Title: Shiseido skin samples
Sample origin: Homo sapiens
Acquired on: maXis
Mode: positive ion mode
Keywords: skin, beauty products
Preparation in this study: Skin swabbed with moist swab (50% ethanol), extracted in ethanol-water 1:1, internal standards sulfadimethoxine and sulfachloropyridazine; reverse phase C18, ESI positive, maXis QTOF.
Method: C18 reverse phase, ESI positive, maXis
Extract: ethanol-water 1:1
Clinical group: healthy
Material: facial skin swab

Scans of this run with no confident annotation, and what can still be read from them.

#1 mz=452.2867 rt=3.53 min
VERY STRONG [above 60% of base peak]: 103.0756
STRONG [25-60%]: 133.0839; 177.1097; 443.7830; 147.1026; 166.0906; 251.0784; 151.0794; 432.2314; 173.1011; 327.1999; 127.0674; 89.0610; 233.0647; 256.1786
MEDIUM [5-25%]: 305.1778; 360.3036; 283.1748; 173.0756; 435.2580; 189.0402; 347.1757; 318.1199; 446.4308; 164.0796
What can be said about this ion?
Mass differences fit NH3 to 435.2580. By mass alone: 89.0610 C4H9O2+. Often a marker: 89.0610 (polyethylene glycol unit); isomers are possible. No confident formula. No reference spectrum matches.

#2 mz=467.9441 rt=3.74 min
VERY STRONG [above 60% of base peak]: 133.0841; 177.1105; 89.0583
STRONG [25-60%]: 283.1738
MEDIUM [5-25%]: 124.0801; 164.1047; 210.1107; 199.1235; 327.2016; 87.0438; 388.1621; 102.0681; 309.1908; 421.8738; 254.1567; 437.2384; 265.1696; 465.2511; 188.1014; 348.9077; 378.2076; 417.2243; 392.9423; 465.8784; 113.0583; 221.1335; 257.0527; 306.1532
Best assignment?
By mass alone: 89.0583 C4H9O2+, 87.0438 C4H7O2+. Often a marker: 89.0583 (polyethylene glycol unit); isomers are possible. Ranked ion formulas (unconfirmed): C13H18BrCl2KN3O4+, score 0.29. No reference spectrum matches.

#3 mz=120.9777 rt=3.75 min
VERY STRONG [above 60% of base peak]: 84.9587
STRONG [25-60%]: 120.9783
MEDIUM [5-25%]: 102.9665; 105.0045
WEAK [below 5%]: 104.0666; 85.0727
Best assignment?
Likely inorganic or metal-containing ion.

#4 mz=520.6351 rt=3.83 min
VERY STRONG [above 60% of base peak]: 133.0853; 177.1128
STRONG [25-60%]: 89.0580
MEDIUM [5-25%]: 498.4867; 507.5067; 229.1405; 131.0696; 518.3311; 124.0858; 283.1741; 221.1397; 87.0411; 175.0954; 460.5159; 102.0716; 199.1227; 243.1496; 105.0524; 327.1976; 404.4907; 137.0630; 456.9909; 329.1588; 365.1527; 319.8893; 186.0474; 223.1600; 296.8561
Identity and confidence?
By mass alone: 89.0580 C4H9O2+. Often a marker: 89.0580 (polyethylene glycol unit); isomers are possible. No confident formula. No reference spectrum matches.

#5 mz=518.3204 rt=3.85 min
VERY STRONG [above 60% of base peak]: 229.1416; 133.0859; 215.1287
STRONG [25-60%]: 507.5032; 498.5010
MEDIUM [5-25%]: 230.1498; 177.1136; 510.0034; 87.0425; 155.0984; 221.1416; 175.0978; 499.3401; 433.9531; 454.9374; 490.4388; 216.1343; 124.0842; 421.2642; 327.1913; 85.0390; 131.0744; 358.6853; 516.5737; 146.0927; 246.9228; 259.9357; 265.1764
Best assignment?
By mass alone: 87.0425 C4H7O2+, 85.0390 C3H5N2O+. Ranked ion formulas (unconfirmed): C24H50NNaO7P+, score 0.26. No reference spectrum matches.

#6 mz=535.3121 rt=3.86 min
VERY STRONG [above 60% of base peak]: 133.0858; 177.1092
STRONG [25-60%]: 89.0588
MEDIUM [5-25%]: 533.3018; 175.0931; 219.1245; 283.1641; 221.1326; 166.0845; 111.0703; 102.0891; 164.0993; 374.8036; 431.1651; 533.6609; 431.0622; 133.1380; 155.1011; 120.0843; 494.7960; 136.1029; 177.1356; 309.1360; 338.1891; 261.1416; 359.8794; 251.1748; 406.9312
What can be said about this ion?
Tentative composition C26H47O11+.
Peak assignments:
89.0588 C4H9O2+
133.0858 C6H13O3+
219.1245 C10H19O5+
221.1326 C17H17+

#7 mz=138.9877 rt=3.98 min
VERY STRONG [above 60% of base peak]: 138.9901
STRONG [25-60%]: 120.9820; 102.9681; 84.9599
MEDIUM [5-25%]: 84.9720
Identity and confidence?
Likely inorganic or metal-containing ion. A better scan would help confirm this.

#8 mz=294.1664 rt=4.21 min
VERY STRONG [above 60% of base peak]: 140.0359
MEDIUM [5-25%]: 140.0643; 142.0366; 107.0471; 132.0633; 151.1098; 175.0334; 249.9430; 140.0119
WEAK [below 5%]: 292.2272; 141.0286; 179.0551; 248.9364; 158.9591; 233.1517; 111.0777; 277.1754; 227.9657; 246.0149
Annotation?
Tentative composition C14H25NNaO4+. Another ion of the same compound would help confirm this.
Peak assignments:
107.0471 C5H8NaO+
140.0359 C6H6NO3+
151.1098 C8H16NaO+

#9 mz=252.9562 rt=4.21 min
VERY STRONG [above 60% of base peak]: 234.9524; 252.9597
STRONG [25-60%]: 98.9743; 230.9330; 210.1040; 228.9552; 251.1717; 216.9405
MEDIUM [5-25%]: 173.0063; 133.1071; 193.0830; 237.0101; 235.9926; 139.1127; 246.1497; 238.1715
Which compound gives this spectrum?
Likely inorganic or metal-containing ion. A better scan would help confirm this.

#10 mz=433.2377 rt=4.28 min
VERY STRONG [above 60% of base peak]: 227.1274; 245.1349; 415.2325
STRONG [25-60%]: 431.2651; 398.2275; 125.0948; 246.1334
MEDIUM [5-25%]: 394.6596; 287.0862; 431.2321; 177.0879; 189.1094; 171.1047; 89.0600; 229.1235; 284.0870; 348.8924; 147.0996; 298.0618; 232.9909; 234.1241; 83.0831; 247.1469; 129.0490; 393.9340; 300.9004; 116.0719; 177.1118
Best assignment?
By mass alone: 116.0719 C5H10NO2+, 89.0600 C4H9O2+. Often a marker: 89.0600 (polyethylene glycol unit); isomers are possible. No confident formula. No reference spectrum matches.

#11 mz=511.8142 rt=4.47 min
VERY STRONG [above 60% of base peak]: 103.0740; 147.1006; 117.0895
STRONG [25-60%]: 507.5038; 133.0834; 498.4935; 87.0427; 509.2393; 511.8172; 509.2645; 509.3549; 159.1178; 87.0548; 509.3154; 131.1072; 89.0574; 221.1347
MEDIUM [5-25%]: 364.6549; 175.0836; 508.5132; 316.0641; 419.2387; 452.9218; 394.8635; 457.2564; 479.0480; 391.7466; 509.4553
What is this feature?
By mass alone: 87.0548 C3H7N2O+, 87.0427 C4H7O2+. No confident formula. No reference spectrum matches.

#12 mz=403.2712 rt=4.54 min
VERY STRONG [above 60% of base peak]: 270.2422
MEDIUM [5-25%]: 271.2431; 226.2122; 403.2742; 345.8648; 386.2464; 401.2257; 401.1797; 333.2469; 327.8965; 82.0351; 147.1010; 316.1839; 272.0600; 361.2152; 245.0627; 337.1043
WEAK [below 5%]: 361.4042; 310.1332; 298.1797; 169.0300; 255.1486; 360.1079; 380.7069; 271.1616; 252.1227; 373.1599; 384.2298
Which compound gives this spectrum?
Ranked ion formulas (unconfirmed): C22H35N4O3+, score 0.29. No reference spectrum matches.

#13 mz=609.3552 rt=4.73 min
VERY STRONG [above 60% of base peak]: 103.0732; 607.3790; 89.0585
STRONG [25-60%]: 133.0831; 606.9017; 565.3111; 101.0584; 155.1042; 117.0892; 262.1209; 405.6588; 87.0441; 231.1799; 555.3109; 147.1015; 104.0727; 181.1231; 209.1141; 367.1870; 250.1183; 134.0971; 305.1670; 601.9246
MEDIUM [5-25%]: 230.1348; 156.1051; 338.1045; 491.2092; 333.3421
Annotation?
By mass alone: 89.0585 C4H9O2+, 87.0441 C4H7O2+. Often a marker: 89.0585 (polyethylene glycol unit); isomers are possible. No confident formula. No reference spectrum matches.

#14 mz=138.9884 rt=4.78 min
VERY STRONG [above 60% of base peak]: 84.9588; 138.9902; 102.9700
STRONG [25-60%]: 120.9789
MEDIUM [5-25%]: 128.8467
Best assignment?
Likely inorganic or metal-containing ion. A better scan would help confirm this.

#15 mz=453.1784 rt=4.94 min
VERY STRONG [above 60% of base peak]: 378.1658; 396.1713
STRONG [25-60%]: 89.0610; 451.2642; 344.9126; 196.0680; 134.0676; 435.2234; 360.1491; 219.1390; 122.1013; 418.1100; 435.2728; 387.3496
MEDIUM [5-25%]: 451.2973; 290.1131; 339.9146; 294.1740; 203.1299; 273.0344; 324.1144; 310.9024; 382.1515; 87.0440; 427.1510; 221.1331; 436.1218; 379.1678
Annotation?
By mass alone: 89.0610 C4H9O2+, 87.0440 C4H7O2+. Often a marker: 89.0610 (polyethylene glycol unit); isomers are possible. Ranked ion formulas (unconfirmed): C23H25N4O6+, score 0.18. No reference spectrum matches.

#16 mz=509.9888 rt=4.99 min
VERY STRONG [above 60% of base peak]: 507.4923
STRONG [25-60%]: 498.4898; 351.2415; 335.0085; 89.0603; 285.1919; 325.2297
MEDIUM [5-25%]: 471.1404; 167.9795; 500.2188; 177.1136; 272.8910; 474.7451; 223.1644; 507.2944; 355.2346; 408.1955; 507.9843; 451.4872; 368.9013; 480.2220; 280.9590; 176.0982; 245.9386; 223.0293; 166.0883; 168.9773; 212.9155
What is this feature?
By mass alone: 89.0603 C4H9O2+. Often a marker: 89.0603 (polyethylene glycol unit); isomers are possible. No confident formula. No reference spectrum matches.

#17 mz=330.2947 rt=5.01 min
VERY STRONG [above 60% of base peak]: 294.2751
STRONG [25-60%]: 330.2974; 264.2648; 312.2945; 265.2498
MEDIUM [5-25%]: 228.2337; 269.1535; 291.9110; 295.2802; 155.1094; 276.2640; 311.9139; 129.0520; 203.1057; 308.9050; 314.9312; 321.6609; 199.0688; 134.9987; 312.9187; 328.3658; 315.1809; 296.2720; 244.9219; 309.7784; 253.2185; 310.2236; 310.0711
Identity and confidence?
Mass differences fit 2 H2O to 294.2751, 3 H2O to 276.2640. No confident formula. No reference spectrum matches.

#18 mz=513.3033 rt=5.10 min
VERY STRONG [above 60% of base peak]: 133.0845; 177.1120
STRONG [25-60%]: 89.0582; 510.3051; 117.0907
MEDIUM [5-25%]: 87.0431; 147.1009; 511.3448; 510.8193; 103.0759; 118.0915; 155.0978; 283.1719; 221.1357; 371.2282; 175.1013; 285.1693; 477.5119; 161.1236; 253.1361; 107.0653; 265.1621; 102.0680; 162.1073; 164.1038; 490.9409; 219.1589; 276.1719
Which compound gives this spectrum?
By mass alone: 89.0582 C4H9O2+, 87.0431 C4H7O2+. Often a marker: 89.0582 (polyethylene glycol unit); isomers are possible. No confident formula. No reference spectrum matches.

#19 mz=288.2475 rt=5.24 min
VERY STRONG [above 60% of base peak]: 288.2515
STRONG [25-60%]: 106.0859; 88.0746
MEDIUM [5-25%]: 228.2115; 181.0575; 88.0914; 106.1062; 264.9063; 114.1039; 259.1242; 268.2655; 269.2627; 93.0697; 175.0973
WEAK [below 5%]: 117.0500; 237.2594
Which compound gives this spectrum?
By mass alone: 88.0746 C4H10NO+. No confident formula. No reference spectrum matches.
